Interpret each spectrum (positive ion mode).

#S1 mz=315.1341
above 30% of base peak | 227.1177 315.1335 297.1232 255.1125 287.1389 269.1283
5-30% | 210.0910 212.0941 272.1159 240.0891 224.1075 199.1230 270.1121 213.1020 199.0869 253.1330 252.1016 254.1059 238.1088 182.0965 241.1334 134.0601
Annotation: Main product ions: 224.1075 C15H14NO+, 199.1230 C13H15N2+. The ion is C17H19N2O4+. Retention time: 345 s.

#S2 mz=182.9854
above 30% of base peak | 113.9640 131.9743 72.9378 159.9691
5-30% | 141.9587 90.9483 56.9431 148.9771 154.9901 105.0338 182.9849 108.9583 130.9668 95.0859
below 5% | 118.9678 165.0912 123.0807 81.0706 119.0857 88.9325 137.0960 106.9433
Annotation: Likely inorganic or metal-containing ion. This scan alone may not settle the call. Estimated probability 0.78. Retention time: 348 s.

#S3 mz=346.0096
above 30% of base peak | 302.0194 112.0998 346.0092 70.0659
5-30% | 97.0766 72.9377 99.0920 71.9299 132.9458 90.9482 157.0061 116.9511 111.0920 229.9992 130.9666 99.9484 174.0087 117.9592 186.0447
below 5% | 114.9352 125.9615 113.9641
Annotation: Reads as iron adduct ion (FeC10H14N2O8+). Estimated probability 0.67. Retention time: 349 s.

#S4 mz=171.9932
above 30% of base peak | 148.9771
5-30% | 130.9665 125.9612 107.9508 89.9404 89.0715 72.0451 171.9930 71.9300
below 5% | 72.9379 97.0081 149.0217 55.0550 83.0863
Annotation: Likely inorganic or metal-containing ion. Estimated probability 0.80. Retention time: 350 s.

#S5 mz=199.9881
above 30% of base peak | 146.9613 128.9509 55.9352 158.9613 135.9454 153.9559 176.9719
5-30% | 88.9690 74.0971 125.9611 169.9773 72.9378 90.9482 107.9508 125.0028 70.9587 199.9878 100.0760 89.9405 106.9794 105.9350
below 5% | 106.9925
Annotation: Likely inorganic or metal-containing ion. Estimated probability 0.80. Retention time: 348 s.

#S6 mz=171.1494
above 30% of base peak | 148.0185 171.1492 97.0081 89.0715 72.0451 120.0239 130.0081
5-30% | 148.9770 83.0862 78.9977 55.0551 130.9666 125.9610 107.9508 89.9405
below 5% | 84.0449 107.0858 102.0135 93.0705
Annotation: Fragment formulas: 89.0715 C3H9N2O+, 83.0862 C6H11+, 72.0451 C3H6NO+, 55.0551 C4H7+. C9H19N2O+; most likely C9H18N2O as [M+H]+. No structure assigned. Some main peaks are unassigned, so the spectrum may be mixed. Retention time: 348 s.

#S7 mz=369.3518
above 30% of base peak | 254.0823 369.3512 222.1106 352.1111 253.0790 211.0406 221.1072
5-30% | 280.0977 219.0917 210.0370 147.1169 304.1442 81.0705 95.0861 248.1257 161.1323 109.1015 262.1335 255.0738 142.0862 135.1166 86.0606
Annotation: The ion is C27H45+. This scan alone may not settle the call. Some main peaks are unassigned, so the spectrum may be mixed. Retention time: 347 s.

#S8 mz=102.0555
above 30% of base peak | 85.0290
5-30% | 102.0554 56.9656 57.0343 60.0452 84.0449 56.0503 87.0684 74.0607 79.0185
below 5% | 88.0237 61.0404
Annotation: Mass differences fit NH3 to 85.0290, C2H2O to 60.0452, CH3NO to 57.0343. Fragments: 85.0290 C4H5O2+, 84.0449 C4H6NO+, 74.0607 C3H8NO+, 60.0452 C2H6NO+, 57.0343 C3H5O+, 56.0503 C3H6N+. C4H8NO2+; most likely C4H7NO2 as [M+H]+. No structure assigned. Estimated probability 0.75. Retention time: 347 s.
Candidates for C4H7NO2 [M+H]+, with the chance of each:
- 27% Acetoacetamide, CC(=O)CC(N)=O
- 73% not listed

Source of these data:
Organism: Homo sapiens
Study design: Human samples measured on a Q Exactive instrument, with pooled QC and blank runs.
Run details: method: Q Exactive
Data set: data grenoble-08-06-2020-blabla
